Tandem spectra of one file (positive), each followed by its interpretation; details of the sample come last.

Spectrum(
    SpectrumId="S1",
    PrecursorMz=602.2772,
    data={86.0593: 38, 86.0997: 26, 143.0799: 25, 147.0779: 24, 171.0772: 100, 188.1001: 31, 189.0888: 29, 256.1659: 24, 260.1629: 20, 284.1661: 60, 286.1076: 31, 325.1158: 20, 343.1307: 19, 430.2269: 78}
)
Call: Ion C24H40N7O11+, likely [M+H]+ of C24H39N7O11; structure open. Class: Carboxylic acids and derivatives. A better scan would help confirm this. (p = 0.89). Observed at 1.6 min.
Peak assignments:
- 147.0779: C5H11N2O3+
- 171.0772: C7H11N2O3+
- 256.1659: C10H20N6O2+•
- 284.1661: C18H22NO2+
- 286.1076: C12H12N7O2+
- 343.1307: C15H21NO8+•
- 430.2269: C13H32N7O9+

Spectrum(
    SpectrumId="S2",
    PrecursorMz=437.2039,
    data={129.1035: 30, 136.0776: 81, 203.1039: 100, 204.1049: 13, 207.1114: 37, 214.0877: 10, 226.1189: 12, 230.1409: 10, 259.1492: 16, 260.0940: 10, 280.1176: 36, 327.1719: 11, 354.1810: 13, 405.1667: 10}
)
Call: Ion formula probably C20H29N4O7+. A better scan would help confirm this. (p = 0.73). Observed at 1.5 min.
Peak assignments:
- 129.1035: C6H13N2O+
- 136.0776: C8H10NO+
- 203.1039: C8H15N2O4+
- 214.0877: C13H12NO2+
- 230.1409: C11H20NO4+
- 260.0940: C14H14NO4+
- 280.1176: C9H18N3O7+
- 327.1719: C19H23N2O3+
- 354.1810: C17H26N2O6+•

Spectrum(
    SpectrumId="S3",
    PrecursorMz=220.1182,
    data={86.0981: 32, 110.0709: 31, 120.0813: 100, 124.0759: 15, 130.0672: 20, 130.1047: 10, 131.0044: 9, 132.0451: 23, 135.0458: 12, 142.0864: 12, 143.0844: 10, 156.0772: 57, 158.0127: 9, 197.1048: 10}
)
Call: Ion formula probably C9H18NO5+. (p = 0.66). Observed at 1.4 min.
Structure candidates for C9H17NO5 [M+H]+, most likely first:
- pantothenic acid, CC(C)(CO)C(O)C(=O)NCCC(=O)O: 0.11
- other: 0.89
Peak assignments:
- 86.0981: C5H12N+
- 120.0813: C8H10N+
- 124.0759: C7H10NO+ (loss of C2H8O4)
- 132.0451: C8H6NO+ (loss of CH12O4)
- 135.0458: C8H7O2+ (loss of CH11NO3)
- 142.0864: C7H12NO2+ (loss of C2H6O3)

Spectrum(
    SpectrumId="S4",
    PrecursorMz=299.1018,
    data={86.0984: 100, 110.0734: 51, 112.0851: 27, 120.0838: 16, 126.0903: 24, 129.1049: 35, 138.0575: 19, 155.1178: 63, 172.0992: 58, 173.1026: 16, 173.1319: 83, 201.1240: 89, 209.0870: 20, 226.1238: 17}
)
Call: Unassigned. Observed at 1.5 min.

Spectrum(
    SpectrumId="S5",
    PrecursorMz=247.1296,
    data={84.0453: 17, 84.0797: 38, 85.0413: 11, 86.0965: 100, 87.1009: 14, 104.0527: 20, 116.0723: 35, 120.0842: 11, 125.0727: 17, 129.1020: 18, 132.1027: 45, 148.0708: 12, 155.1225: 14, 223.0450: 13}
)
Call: Ion C10H19N2O5+, likely [M+H]+ of C10H18N2O5; structure open. Class: Carboxylic acids and derivatives. A better scan would help confirm this. (p = 0.76). Observed at 1.6 min.
Structure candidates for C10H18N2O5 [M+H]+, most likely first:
- aspartylleucine, CC(C)CC(NC(=O)C(N)CC(=O)O)C(=O)O: 0.06
- Asp-Ile, CCC(C)C(NC(=O)C(N)CC(=O)O)C(=O)O: 0.03
- Leu-Asp, CC(C)CC(N)C(=O)NC(CC(=O)O)C(=O)O: 0.03
- other: 0.88
Peak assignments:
- 84.0453: C4H6NO+
- 85.0413: C3H5N2O+
- 86.0965: C5H12N+
- 116.0723: C5H10NO2+
- 125.0727: C6H9N2O+
- 132.1027: C6H14NO2+

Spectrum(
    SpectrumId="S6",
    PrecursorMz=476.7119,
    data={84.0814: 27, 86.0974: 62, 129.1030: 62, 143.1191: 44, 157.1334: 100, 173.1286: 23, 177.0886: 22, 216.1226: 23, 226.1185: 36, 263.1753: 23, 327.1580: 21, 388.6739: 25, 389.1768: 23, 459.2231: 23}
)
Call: By mass alone: 86.0974 C5H12N+, 84.0814 C5H10N+. Often a marker: 86.0974 (leucine or isoleucine immonium), 84.0814 (lysine or pipecolate immonium); isomers are possible. Observed at 1.4 min.

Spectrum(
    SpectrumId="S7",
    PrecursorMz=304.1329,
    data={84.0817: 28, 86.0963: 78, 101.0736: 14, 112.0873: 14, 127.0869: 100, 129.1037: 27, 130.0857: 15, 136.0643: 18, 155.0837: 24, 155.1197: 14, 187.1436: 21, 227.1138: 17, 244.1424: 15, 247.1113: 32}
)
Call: Ion C12H22N3O4S+, likely [M+H]+ of C12H21N3O4S; structure open. A better scan would help confirm this. (p = 0.71). Observed at 1.3 min.
Structure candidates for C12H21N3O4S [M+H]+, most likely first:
- Gly-Pro-Met, CSCCC(NC(=O)C1CCCN1C(=O)CN)C(=O)O: 0.12
- other: 0.88
Peak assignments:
- 84.0817: C5H10N+
- 86.0963: C5H12N+
- 112.0873: C5H10N3+
- 127.0869: C6H11N2O+
- 129.1037: C6H13N2O+
- 136.0643: C7H8N2O+•
- 155.1197: C8H15N2O+

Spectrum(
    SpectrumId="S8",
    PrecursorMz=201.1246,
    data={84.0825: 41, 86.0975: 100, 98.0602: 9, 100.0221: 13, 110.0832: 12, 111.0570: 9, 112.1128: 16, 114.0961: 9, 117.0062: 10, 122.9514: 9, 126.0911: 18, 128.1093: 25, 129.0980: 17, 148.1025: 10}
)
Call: Ion formula probably C9H17N2O3+. A better scan would help confirm this. Observed at 1.4 min.

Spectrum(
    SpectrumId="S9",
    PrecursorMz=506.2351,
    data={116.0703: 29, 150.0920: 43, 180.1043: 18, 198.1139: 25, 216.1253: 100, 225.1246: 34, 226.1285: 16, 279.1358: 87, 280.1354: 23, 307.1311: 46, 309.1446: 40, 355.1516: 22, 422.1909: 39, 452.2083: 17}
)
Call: Ion C21H36N3O11+, likely [M+H]+ of C21H35N3O11; structure open. (p = 0.74). Observed at 1.5 min.
Structure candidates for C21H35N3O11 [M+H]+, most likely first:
- CC(C)C(NCC(=O)C(O)C(O)C(O)CO)C(=O)NC(CCC(=O)O)C(=O)N1CCCC1C(=O)O (in silico): 0.13
- other: 0.87
Peak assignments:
- 150.0920: C9H12NO+
- 180.1043: C10H14NO2+
- 198.1139: C10H16NO3+
- 216.1253: C10H18NO4+
- 225.1246: C11H17N2O3+
- 279.1358: C14H19N2O4+
- 280.1354: C18H18NO2+
- 355.1516: C16H23N2O7+
- 422.1909: C17H30N2O10+•
- 452.2083: C21H30N3O8+ (loss of 3 H2O)

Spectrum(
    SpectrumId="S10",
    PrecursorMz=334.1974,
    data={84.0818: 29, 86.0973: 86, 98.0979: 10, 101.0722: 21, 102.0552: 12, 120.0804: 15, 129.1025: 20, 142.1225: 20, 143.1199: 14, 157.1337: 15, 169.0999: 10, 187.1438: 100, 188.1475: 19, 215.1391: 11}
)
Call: Ion C14H28N3O6+, likely [M+H]+ of C14H27N3O6; structure open. Observed at 1.3 min.

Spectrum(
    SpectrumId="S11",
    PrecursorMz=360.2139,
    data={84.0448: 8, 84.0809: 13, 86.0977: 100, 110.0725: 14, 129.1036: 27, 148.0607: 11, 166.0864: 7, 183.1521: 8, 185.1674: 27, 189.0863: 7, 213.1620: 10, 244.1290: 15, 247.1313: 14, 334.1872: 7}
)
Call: Ion C16H30N3O6+, likely [M+H]+ of C16H29N3O6; structure open. (p = 0.81). Observed at 1.6 min.
Structure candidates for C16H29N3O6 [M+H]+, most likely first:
- Leu-Val-Glu, CC(C)CC(N)C(=O)NC(C(=O)NC(CCC(=O)O)C(=O)O)C(C)C: 0.34
- Ile-Val-Glu, CCC(C)C(N)C(=O)NC(C(=O)NC(CCC(=O)O)C(=O)O)C(C)C: 0.14
- Val-Ile-Glu, CCC(C)C(NC(=O)C(N)C(C)C)C(=O)NC(CCC(=O)O)C(=O)O: 0.05
- CCCC(NC(=O)C(N)CC(C)C)C(=O)NC(CCC(=O)O)C(=O)O (in silico): 0.04
- Val-Leu-Glu, CC(C)CC(NC(=O)C(N)C(C)C)C(=O)NC(CCC(=O)O)C(=O)O: 0.03
- other: 0.40
Peak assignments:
- 84.0448: C4H6NO+
- 84.0809: C5H10N+
- 86.0977: C5H12N+
- 110.0725: C5H8N3+
- 129.1036: C6H13N2O+
- 148.0607: C5H10NO4+
- 213.1620: C11H21N2O2+
- 247.1313: C10H19N2O5+

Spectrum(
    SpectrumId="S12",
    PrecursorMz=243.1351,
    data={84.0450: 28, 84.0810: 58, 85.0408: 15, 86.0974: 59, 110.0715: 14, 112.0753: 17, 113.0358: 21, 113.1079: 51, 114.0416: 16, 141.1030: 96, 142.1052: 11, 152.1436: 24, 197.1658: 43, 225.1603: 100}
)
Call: Ion C11H19N2O4+, likely [M+H]+ of C11H18N2O4; structure open. Class: Carboxylic acids and derivatives. (p = 0.89). Observed at 1.4 min.
Peak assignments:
- 84.0450: C4H6NO+
- 84.0810: C5H10N+
- 85.0408: C3H5N2O+
- 86.0974: C5H12N+
- 113.0358: C4H5N2O2+
- 113.1079: C6H13N2+
- 141.1030: C7H13N2O+
- 152.1436: C10H18N+ (loss of CHNO4)

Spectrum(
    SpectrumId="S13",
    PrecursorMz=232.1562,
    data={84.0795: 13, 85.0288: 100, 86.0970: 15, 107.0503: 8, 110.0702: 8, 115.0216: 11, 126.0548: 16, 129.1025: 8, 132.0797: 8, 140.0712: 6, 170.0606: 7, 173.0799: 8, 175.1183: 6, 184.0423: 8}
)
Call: By mass alone: 86.0970 C5H12N+, 85.0288 C4H5O2+. Observed at 1.5 min.

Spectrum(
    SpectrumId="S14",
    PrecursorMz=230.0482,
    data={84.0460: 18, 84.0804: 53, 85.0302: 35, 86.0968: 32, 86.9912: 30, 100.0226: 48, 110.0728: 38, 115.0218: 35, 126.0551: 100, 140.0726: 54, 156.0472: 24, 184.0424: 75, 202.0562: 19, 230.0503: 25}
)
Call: Ion C9H12NO4S+, likely [M+H]+ of C9H11NO4S; structure open. (p = 0.70). Observed at 1.5 min.
Peak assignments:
- 84.0460: C4H6NO+
- 84.0804: C5H10N+
- 86.9912: C3H3OS+
- 100.0226: C4H6NS+
- 115.0218: C5H7OS+
- 126.0551: C6H8NO2+
- 140.0726: C7H10NO2+ (loss of C2H2O2S)
- 230.0503: C9H12NO4S+ (precursor)

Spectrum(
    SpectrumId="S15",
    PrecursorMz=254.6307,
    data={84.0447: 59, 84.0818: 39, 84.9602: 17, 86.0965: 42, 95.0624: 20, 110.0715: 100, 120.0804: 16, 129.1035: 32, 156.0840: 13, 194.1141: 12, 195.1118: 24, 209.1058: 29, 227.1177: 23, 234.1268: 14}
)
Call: No annotation. Observed at 1.5 min.

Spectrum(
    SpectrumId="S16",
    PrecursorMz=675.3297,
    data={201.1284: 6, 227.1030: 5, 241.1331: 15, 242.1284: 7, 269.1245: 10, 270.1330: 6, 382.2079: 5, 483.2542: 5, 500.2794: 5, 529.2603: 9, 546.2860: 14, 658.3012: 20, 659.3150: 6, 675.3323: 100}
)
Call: Ion C27H47N8O12+, likely [M+H]+ of C27H46N8O12; structure open. A better scan would help confirm this. (p = 0.79). Observed at 1.4 min.
Structure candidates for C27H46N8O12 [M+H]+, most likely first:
- CC(C)CC(NC(=O)C(CCC(=O)O)NC(=O)C(N)CCCN=C(N)N)C(=O)NC(CCC(=O)O)C(=O)NC(CCC(=O)O)C(=O)O: 0.12
- CCC(C)C(NC(=O)C(CCC(=O)O)NC(=O)C(N)CCCNC(=N)N)C(=O)NC(CCC(=O)O)C(=O)NC(CCC(=O)O)C(=O)O (in silico): 0.03
- other: 0.85
Peak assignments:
- 201.1284: C14H17O+
- 269.1245: C10H21O8+
- 483.2542: C16H35N8O9+
- 529.2603: C17H37N8O11+
- 546.2860: C26H38N6O7+•
- 659.3150: C27H45N7O12+•
- 675.3323: C27H47N8O12+ (precursor)

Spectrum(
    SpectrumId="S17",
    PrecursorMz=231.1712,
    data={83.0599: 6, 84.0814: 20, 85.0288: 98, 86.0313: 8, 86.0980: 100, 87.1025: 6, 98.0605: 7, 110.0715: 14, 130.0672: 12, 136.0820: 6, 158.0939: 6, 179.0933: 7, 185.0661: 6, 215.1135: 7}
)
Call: [M+H]+ of C11H22N2O3; a weak lead is ValylIsoleucine, CCC(C)C(NC(=O)C(N)C(C)C)C(=O)O or something close to it. Class: Carboxylic acids and derivatives. A better scan would help confirm this. (p = 0.56). Observed at 1.6 min.
Peak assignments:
- 84.0814: C5H10N+
- 85.0288: C4H5O2+
- 86.0980: C5H12N+
- 98.0605: C5H8NO+

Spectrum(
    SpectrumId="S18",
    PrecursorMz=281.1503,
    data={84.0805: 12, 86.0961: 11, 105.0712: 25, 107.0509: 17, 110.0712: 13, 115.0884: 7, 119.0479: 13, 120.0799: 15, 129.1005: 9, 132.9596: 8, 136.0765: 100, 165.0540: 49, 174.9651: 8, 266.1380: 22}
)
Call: Ion formula probably C14H21N2O4+. (p = 0.58). Observed at 1.4 min.
Peak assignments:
- 84.0805: C5H10N+
- 105.0712: C8H9+
- 107.0509: C7H7O+
- 115.0884: C5H11N2O+
- 136.0765: C8H10NO+

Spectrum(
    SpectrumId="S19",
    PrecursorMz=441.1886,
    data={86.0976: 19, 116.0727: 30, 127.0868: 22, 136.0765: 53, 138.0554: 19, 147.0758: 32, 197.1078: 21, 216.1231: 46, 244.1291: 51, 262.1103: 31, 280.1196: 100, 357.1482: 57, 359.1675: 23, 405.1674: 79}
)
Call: Ion C20H29N2O9+, likely [M+H]+ of C20H28N2O9; structure open. A better scan would help confirm this. (p = 0.82). Observed at 1.5 min.
Structure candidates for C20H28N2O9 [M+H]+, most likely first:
- O=C(CNC(Cc1ccc(O)cc1)C(=O)N1CCCC1C(=O)O)C(O)C(O)C(O)CO (in silico): 0.06
- O=C(O)C1CCCN1C(=O)C(Cc1ccc(O)cc1)NCC1(O)OC(CO)C(O)C1O (in silico): 0.05
- other: 0.89
Peak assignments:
- 86.0976: C5H12N+
- 127.0868: C6H11N2O+
- 136.0765: C8H10NO+
- 138.0554: C7H8NO2+
- 197.1078: C13H13N2+
- 262.1103: C14H16NO4+
- 280.1196: C14H18NO5+
- 357.1482: C19H21N2O5+ (loss of CH8O4)
- 405.1674: C20H25N2O7+ (loss of 2 H2O)

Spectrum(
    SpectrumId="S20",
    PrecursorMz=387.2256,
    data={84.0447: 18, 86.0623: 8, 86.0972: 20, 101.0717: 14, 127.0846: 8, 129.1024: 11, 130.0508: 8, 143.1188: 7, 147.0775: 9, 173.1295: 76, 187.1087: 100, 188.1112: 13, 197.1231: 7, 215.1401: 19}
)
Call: Ion formula probably C17H31N4O6+. (p = 0.67). Observed at 1.4 min.
Peak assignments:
- 84.0447: C4H6NO+
- 86.0972: C5H12N+
- 101.0717: C4H9N2O+
- 129.1024: C6H13N2O+
- 130.0508: C5H8NO3+
- 143.1188: C7H15N2O+
- 147.0775: C5H11N2O3+
- 173.1295: C8H17N2O2+
- 187.1087: C8H15N2O3+
- 215.1401: C10H19N2O3+

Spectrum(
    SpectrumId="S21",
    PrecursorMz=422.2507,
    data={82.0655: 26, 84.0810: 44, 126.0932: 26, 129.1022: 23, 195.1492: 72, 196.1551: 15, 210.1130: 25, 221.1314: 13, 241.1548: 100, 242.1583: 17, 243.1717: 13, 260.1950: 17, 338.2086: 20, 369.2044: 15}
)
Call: Ion C18H36N3O8+, likely [M+H]+ of C18H35N3O8; structure open. Observed at 1.3 min.

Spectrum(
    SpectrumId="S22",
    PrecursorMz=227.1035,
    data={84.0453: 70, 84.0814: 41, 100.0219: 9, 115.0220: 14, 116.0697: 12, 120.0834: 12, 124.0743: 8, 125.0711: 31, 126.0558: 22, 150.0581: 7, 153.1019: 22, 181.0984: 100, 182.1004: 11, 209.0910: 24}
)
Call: Ion C10H15N2O4+, likely [M+H]+ of C10H14N2O4; structure open. A better scan would help confirm this. (p = 0.72). Observed at 1.5 min.
Peak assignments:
- 84.0453: C4H6NO+
- 84.0814: C5H10N+
- 125.0711: C6H9N2O+
- 126.0558: C6H8NO2+
- 181.0984: C9H13N2O2+ (loss of CH2O2)

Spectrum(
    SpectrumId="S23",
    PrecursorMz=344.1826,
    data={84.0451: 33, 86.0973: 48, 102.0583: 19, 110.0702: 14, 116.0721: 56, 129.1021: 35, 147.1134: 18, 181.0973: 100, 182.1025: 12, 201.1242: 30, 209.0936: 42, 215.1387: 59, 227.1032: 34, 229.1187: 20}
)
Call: The ion is C15H26N3O6+. (p = 1.00). Observed at 1.3 min.
Peak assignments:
- 84.0451: C4H6NO+
- 86.0973: C5H12N+
- 116.0721: C5H10NO2+
- 147.1134: C6H15N2O2+
- 201.1242: C9H17N2O3+
- 209.0936: C10H13N2O3+
- 227.1032: C10H15N2O4+
- 229.1187: C10H17N2O4+

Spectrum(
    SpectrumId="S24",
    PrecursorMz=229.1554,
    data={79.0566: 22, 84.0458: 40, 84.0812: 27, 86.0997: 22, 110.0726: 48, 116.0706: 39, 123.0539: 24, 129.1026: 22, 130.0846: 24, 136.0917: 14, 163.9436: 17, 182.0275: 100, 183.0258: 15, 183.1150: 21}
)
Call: Ion formula probably C11H21N2O3+. A better scan would help confirm this. Much of the strong signal is not assigned to this ion. Observed at 1.3 min.

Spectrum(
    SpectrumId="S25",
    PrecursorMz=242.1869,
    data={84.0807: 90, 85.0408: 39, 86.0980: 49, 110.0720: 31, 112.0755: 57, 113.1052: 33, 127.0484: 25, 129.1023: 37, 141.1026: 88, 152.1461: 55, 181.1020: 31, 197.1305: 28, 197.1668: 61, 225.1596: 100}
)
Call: The ion is C12H24N3O2+. A better scan would help confirm this. (p = 0.92). Observed at 1.3 min.
Structure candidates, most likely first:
- H-Lys-Leu-OH, CC(C)CC(NC(=O)C(N)CCCCN)C(=O)O as [M+H-H2O]+: 0.12
- 3-(4-aminobutyl)-6-(2-methylpropyl)piperazine-2,5-dione, CC(C)CC1NC(=O)C(CCCCN)NC1=O as [M+H]+: 0.04
- Lysyl-Isoleucine, CCC(C)C(NC(=O)C(N)CCCCN)C(=O)O as [M+H-H2O]+: 0.03
- other: 0.81
Peak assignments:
- 84.0807: C5H10N+
- 85.0408: C3H5N2O+
- 86.0980: C5H12N+
- 110.0720: C5H8N3+
- 129.1023: C6H13N2O+
- 141.1026: C7H13N2O+
- 197.1305: C10H17N2O2+ (loss of C2H7N)
- 197.1668: C11H21N2O+ (loss of CH3NO)

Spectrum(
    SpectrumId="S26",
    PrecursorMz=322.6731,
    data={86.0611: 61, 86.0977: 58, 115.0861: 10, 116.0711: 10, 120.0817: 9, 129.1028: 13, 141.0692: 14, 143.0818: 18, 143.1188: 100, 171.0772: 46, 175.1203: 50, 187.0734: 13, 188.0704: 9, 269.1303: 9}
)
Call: By mass alone: 120.0817 C8H10N+, 116.0711 C5H10NO2+, 86.0977 C5H12N+, 86.0611 C4H8NO+. Often a marker: 86.0977 (leucine or isoleucine immonium); isomers are possible. Observed at 1.5 min.

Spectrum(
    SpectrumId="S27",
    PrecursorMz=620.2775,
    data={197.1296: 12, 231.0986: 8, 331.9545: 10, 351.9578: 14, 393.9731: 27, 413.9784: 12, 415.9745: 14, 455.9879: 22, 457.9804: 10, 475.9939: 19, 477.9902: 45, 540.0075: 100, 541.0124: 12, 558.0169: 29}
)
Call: The ion is C25H42N5O13+. A better scan would help confirm this. Much of the strong signal is not assigned to this ion. Observed at 1.6 min.

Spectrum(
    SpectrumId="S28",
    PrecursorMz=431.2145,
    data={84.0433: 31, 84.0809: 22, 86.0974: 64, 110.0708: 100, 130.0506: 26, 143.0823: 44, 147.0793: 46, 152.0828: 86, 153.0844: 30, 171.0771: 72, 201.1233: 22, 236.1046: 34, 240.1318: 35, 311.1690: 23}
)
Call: Ion formula probably C18H31N4O8+. This spectrum alone may not be enough to confirm it. (p = 0.60). Observed at 1.4 min.
Peak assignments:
- 84.0809: C5H10N+
- 86.0974: C5H12N+
- 130.0506: C5H8NO3+
- 143.0823: C6H11N2O2+
- 147.0793: C8H9N3+•
- 152.0828: C7H10N3O+
- 171.0771: C7H11N2O3+
- 236.1046: C11H14N3O3+

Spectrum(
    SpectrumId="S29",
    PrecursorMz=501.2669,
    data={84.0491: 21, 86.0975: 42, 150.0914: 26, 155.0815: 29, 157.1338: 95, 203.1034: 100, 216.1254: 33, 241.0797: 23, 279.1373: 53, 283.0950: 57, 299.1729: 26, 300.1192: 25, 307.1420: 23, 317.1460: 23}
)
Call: Ion formula probably C21H37N6O8+. (p = 0.55). Observed at 1.5 min.
Structure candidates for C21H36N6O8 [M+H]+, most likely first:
- CC(C)CC(NC(=O)C(C)N)C(=O)NC(CC(N)=O)C(=O)NC(CO)C(=O)N1CCCC1C(=O)O: 0.15
- CCC(C)C(N)C(=O)NC(C)C(=O)NCC(=O)NCC(=O)N1CCCC1C(=O)NC(CO)C(=O)O: 0.05
- other: 0.80
Peak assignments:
- 86.0975: C5H12N+
- 150.0914: C7H10N4+•
- 155.0815: C5H9N5O+•
- 203.1034: C8H15N2O4+
- 241.0797: C5H13N4O7+
- 279.1373: C14H19N2O4+
- 283.0950: C12H15N2O6+
- 300.1192: C10H16N6O5+•

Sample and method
Source given for the study: multiple bacteria species
MS platform: maXis
Study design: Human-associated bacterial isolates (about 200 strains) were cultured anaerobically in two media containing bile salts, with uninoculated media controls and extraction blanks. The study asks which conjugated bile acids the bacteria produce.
This injection: method: polar C18 reverse phase, positive ESI, maXis Q-ToF; material: bacterial culture; strain: Clostridium sp. 7_2_43FAA; extract: methanol; medium: reinforced clostridial medium with bile salts; time: 72 h anaerobic incubation
Dataset: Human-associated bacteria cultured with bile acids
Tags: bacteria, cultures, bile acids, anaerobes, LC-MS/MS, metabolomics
